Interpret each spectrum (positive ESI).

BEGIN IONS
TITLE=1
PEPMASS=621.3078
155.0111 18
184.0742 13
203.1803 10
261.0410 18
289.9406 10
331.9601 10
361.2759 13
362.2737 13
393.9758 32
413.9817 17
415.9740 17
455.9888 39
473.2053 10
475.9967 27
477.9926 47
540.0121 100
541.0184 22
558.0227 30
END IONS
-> Composition C29H50O12P+; not identified further. Much of the strong signal is not assigned to this ion. Eluted at 380 s.

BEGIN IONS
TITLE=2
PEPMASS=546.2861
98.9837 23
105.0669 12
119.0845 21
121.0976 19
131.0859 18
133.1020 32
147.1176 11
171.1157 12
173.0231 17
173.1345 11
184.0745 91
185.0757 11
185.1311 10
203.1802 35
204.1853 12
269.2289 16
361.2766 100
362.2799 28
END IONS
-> Ion C26H45NO9P+, likely [M+H]+ of C26H44NO9P; structure open. (p = 0.76). Eluted at 377 s.
Assigned peaks: m/z 98.9837 H4O4P+ | m/z 119.0845 C9H11+ | m/z 131.0859 C10H11+ | m/z 133.1020 C10H13+ | m/z 147.1176 C11H15+ | m/z 171.1157 C13H15+ | m/z 185.1311 C14H17+ | m/z 203.1802 C15H23+ | m/z 361.2766 C23H37O3+ (C3H8NO6P lost)

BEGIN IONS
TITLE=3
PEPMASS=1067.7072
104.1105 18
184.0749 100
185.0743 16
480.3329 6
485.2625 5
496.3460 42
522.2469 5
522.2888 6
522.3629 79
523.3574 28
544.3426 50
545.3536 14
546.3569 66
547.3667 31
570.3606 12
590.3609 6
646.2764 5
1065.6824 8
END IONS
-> Tentative composition C52H104N2NaO14P2+. What was isolated is the M+2 isotope of that ion. Eluted at 404 s.

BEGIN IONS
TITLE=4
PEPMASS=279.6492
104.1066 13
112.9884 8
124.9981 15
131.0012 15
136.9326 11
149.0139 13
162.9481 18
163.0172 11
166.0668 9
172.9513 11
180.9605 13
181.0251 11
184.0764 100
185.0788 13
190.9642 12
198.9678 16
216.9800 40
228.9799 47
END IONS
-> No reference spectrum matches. Formula: undetermined. Eluted at 388 s.

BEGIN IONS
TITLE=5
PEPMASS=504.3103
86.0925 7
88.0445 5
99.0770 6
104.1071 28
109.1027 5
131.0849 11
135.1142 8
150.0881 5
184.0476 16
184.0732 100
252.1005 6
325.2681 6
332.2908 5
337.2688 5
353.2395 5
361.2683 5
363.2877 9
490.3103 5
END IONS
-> Composition C25H47NO7P+; not identified further. Class: Glycerophospholipids. This scan alone may not settle the call. (p = 0.95). Eluted at 392 s.
Assigned peaks: m/z 104.1071 C5H14NO+ | m/z 131.0849 C10H11+ | m/z 363.2877 C23H39O3+ (C2H8NO4P lost)

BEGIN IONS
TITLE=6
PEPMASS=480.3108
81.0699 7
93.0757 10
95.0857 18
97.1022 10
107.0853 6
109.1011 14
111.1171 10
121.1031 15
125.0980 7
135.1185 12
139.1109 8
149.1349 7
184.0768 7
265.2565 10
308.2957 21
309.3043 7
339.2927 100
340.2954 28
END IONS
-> Composition C23H47NO7P+; not identified further. Eluted at 398 s.

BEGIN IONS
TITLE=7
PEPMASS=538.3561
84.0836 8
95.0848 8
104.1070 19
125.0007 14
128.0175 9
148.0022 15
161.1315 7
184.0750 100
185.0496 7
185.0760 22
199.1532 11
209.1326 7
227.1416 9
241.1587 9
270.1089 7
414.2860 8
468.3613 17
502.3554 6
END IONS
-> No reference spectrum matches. Formula: undetermined. Low-mass fragments fit 104.1070 C5H14NO+. Commonly read as 104.1070 (choline), though other structures fit. Eluted at 340 s.

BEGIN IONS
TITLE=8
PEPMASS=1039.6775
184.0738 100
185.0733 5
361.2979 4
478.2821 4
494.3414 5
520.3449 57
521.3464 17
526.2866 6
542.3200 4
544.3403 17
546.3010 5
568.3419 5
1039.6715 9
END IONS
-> Tentative composition C52H101N2O14P2+. (p = 0.78). Eluted at 383 s.

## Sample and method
Sample origin: Mus musculus
MS platform: maXis
Study design: Blood samples from antibiotic-treated mice were profiled by mass spectrometry.
Material: blood
Method: maXis qTOF
Study: Antibiotic Mice blood 2.11.19
Tags: antibiotics
